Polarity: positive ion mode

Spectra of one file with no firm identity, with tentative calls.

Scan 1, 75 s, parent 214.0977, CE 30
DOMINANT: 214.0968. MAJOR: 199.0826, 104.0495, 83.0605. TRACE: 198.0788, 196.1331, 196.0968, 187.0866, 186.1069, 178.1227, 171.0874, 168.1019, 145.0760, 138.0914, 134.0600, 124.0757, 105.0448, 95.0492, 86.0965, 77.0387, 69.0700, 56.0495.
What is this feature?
Fragments with one fitting formula: 105.0448 C6H5N2+, 104.0495 C7H6N+, 95.0492 C6H7O+, 56.0495 C3H6N+.

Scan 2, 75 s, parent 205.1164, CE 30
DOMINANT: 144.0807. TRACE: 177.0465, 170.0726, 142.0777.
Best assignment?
[M+H]+ of C11H13N3O, probably 4-Aminoantipyrine, Cc1c(N)c(=O)n(-c2ccccc2)n1C. Likely class: Azoles. The selected precursor is its M+1 isotope peak.

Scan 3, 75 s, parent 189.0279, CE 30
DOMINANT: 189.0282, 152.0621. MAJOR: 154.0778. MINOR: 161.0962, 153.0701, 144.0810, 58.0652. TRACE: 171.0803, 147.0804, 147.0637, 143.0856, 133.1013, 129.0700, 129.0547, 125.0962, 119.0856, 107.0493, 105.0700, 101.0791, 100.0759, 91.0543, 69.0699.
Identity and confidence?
Not annotated.

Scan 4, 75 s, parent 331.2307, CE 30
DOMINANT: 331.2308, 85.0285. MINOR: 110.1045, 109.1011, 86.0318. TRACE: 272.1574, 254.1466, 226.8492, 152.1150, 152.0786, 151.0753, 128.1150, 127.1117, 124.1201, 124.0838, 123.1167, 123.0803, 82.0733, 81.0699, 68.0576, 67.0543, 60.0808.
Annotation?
Fragments with one fitting formula: 127.1117 C8H15O+, 123.0803 C8H11O+, 109.1011 C8H13+, 85.0285 C4H5O2+, 81.0699 C6H9+, 67.0543 C5H7+, 60.0808 C3H10N+.

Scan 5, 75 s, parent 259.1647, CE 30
DOMINANT: 130.0498 [C5H8NO3+]. MAJOR: 147.0764 [C5H11N2O3+], 129.0658 [C5H9N2O2+], 84.0445 [C4H6NO+]. MINOR: 259.1665 [precursor], 101.0709 [C4H9N2O+], 95.0856 [C7H11+], 83.0605 [C4H7N2+]. TRACE: 242.1393 [C12H20NO4+], 241.1550 [C12H21N2O3+], 226.8491, 154.1227, 132.0540, 131.0532, 130.1226 [C7H16NO+], 113.0960, 85.0285 [C4H5O2+], 84.0808 [C5H10N+].
Annotation?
Tentatively 4-methylhexanoylglutamine, CCC(C)CCC(=O)NC(CCC(N)=O)C(=O)O or a related isomer (C12H22N2O4, [M+H]+). Likely class: Carboxylic acids and derivatives.
Possible structures for C12H22N2O4 [M+H]+ (probability): Gln-C7:0, CCCCCCC(=O)NC(CCC(N)=O)C(=O)O 0.30; 4-methylhexanoylglutamine, CCC(C)CCC(=O)NC(CCC(N)=O)C(=O)O 0.14; CC(C)CCCC(=O)NC(CCC(N)=O)C(=O)O (in silico) 0.04; not listed 0.52

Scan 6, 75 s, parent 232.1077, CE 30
DOMINANT: 232.1080 [precursor], 85.0284 [C4H5O2+]. MAJOR: 214.0973 [C12H12N3O+], 83.0604 [C4H7N2+]. MINOR: 204.1130 [C11H14N3O+], 173.0807, 104.0495 [C7H6N+], 56.0495 [C3H6N+]. TRACE: 200.0705, 187.0865 [C11H11N2O+], 186.0912, 159.0916 [C10H11N2+], 146.0600, 95.0491, 94.0652 [C6H8N+], 85.0761, 60.0808.
Identity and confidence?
Tentatively 4-Formylaminoantipyrine, Cc1c(NC=O)c(=O)n(-c2ccccc2)n1C (C12H13N3O2, [M+H]+). Likely class: Azoles.
Possible structures for C12H13N3O2 [M+H]+ (probability): 4-Formylaminoantipyrine, Cc1c(NC=O)c(=O)n(-c2ccccc2)n1C 0.58; not listed 0.42

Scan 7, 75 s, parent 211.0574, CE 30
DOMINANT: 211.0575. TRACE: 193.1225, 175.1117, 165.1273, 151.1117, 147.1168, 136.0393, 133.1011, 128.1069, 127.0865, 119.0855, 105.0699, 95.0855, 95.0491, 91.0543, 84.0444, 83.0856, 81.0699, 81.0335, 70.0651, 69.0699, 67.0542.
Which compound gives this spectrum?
Fragments with one fitting formula: 95.0491 C6H7O+, 83.0856 C6H11+, 81.0699 C6H9+, 81.0335 C5H5O+, 69.0699 C5H9+, 67.0542 C5H7+.

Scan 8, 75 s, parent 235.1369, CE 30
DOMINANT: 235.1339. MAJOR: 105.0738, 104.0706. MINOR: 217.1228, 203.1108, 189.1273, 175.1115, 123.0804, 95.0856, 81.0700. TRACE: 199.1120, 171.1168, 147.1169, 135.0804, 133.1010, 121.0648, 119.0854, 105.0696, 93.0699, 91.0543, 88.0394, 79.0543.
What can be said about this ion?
Tentatively Methyl pantothenate, COC(=O)CCNC(=O)C(O)C(C)(C)CO (C10H19NO5, [M+H]+). Likely class: Carboxylic acids and derivatives. The selected precursor is its M+1 isotope peak.

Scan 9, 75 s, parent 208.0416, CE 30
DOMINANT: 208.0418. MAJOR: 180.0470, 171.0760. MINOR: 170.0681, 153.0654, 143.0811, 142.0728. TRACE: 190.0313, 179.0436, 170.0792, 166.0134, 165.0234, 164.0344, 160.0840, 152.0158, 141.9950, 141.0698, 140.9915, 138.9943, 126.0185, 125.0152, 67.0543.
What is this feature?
Mass differences fit H2O to 190.0313, CO to 180.0470.

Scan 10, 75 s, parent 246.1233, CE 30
DOMINANT: 85.0285 [C4H5O2+]. MAJOR: 246.1236 [precursor], 228.1130 [C13H14N3O+], 104.0495 [C7H6N+], 83.0604 [C4H7N2+]. MINOR: 204.1130 [C11H14N3O+], 187.0964, 171.0634. TRACE: 189.0871, 187.0865, 171.0763, 170.0600 [C11H8NO+], 159.0916 [C10H11N2+], 131.0531, 131.0451, 130.0498, 129.0658, 94.0651, 84.0445, 60.0809 [C3H10N+], 57.0699, 56.0495 [C3H6N+].
Identity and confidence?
[M+H]+ of C13H15N3O2, probably 4-Acetamidoantipyrine, CC(=O)Nc1c(C)n(C)n(-c2ccccc2)c1=O. Likely class: Azoles.
Possible structures for C13H15N3O2 [M+H]+ (probability): 4-Acetamidoantipyrine, CC(=O)Nc1c(C)n(C)n(-c2ccccc2)c1=O 0.81; not listed 0.19

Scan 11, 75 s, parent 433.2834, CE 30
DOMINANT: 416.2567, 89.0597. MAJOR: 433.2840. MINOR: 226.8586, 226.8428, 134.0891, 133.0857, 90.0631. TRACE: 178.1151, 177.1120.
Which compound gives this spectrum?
Composition C18H42NO10+; not identified further. The selected precursor is its M+1 isotope peak.

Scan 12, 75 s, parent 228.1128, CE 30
DOMINANT: 228.1130 [precursor]. MINOR: 159.0917 [C10H11N2+], 130.0498, 104.0495 [C7H6N+], 84.0445 [C4H6NO+], 83.0604 [C4H7N2+]. TRACE: 213.0894 [C12H11N3O+•], 210.1223, 186.0786 [C11H10N2O+•], 185.0708 [C11H9N2O+], 173.0709 [C10H9N2O+], 172.0630 [C10H8N2O+•], 171.0634, 171.0552 [C10H7N2O+], 169.1223, 159.0553 [C9H7N2O+], 145.0760 [C9H9N2+], 131.0603 [C8H7N2+], 102.0549, 94.0651 [C6H8N+], 85.0286, 81.0699 [C6H9+].
Which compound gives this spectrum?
Tentatively 4-Acetamidoantipyrine, CC(=O)Nc1c(C)n(C)n(-c2ccccc2)c1=O or a related isomer (C13H15N3O2, [M+H-H2O]+). Another ion of the same compound would help confirm this.

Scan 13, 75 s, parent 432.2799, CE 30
DOMINANT: 415.2534 [C18H39O10+], 89.0597 [C4H9O2+ (piece *CCOCCO)]. MAJOR: 432.2799 [precursor], 133.0858 [C6H13O3+ (piece *CCOCCOCCO)]. MINOR: 177.1120 [C8H17O4+ (piece *CCOCCOCCOCCO)]. TRACE: 414.3001, 371.2274, 327.2014, 221.1382, 130.0861, 87.0441 [C4H7O2+], 59.0492.
What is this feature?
[M+NH4]+ of C18H38O10, probably Nonaethylene glycol, OCCOCCOCCOCCOCCOCCOCCOCCOCCO. Likely class: Organooxygen compounds.
Possible structures for C18H38O10 [M+NH4]+ (probability): Nonaethylene glycol, OCCOCCOCCOCCOCCOCCOCCOCCOCCO 0.86; not listed 0.14

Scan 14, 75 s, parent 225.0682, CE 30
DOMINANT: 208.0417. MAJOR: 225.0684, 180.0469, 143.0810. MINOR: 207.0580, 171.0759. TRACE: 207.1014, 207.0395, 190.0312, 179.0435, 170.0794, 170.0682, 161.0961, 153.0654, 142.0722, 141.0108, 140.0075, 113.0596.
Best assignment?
Probably not a sample metabolite as such: iron adduct ion, FeC9H17N2O+.

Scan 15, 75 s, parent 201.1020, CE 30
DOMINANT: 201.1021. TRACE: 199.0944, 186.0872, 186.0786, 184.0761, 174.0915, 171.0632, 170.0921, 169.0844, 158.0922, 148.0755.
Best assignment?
Mass differences fit NH3 to 184.0761, HCN to 174.0915.

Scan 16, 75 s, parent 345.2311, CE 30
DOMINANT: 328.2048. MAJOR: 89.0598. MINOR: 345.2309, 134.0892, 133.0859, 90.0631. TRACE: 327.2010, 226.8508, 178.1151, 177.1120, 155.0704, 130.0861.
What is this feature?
Composition C14H34NO8+; not identified further. The selected precursor is its M+1 isotope peak.

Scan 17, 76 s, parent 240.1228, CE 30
DOMINANT: 130.0498 [C5H8NO3+]. MAJOR: 240.1228 [precursor], 223.0963 [C12H15O4+], 163.0753 [C10H11O2+], 135.0997, 84.0445 [C4H6NO+]. MINOR: 222.1484, 198.1320, 134.0963 [C9H12N+], 131.0491 [C9H7O+], 111.0804 [C7H11O+], 83.0856 [C6H11+]. TRACE: 226.8489, 205.0857 [C12H13O3+], 198.0418, 137.0596 [C8H9O2+], 119.0855 [C9H11+], 110.0600 [C6H8NO+], 107.0490 [C7H7O+], 89.0598 [C4H9O2+], 79.0543 [C6H7+], 55.0543 [C4H7+].
Which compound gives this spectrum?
C12H18NO4+; most likely C12H17NO4 as [M+H]+. No structure assigned.
Possible structures (probability): 1-(cyclohexanecarbonyl)-5-oxopyrrolidine-2-carboxylic acid, O=C(O)C1CCC(=O)N1C(=O)C1CCCCC1 as [M+H]+ 0.44; 2-[[(E)-hept-2-enoyl]amino]pentanedioic acid, CCCCC=CC(=O)NC(CCC(=O)O)C(=O)O as [M+H-H2O]+ 0.10; not listed 0.46

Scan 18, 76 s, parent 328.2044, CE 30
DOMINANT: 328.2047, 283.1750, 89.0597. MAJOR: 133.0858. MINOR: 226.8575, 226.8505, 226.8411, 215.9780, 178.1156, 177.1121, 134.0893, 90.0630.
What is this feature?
[M+H]+ of C14H30O8, probably heptaethylene glycol, OCCOCCOCCOCCOCCOCCOCCO. Likely class: Organooxygen compounds. The selected precursor is its M+1 isotope peak.

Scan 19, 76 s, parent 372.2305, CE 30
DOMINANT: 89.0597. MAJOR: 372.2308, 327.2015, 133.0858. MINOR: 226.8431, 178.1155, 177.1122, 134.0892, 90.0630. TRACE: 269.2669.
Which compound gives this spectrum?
Likely Octaethylene glycol, OCCOCCOCCOCCOCCOCCOCCOCCO or a close isomer (C16H34O9, [M+H]+). The selected precursor is its M+1 isotope peak.

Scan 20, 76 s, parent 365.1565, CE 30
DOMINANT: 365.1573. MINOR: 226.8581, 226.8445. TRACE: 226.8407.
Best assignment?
Composition C14H30KO8+; not identified further. Another ion of the same compound would help confirm this.

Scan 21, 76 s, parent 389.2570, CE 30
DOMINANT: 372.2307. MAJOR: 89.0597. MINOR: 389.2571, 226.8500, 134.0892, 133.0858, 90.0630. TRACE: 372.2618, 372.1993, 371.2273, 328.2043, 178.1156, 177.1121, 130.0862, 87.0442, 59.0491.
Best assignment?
Composition C16H38NO9+; not identified further. The selected precursor is its M+1 isotope peak.

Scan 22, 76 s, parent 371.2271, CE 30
DOMINANT: 139.0389 [C7H7O3+]. MAJOR: 371.2274 [precursor], 133.0858 [C6H13O3+], 89.0597 [C4H9O2+]. MINOR: 291.0863, 177.1121 [C8H17O4+], 147.0440 [C9H7O2+], 123.0440 [C7H7O2+]. TRACE: 268.2634, 226.8569, 226.8501, 226.8443, 221.1382, 207.0651, 203.0008, 165.0546 [C9H9O3+], 161.0596 [C10H9O2+], 147.0652 [C6H11O4+], 129.0547 [C6H9O3+], 101.0598, 100.0757, 85.0285 [C4H5O2+].
Which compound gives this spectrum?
Likely Octaethylene glycol, OCCOCCOCCOCCOCCOCCOCCOCCO or a close isomer (C16H34O9, [M+H]+).
Possible structures for C16H34O9 [M+H]+ (probability): Octaethylene glycol, OCCOCCOCCOCCOCCOCCOCCOCCO 0.47; not listed 0.53
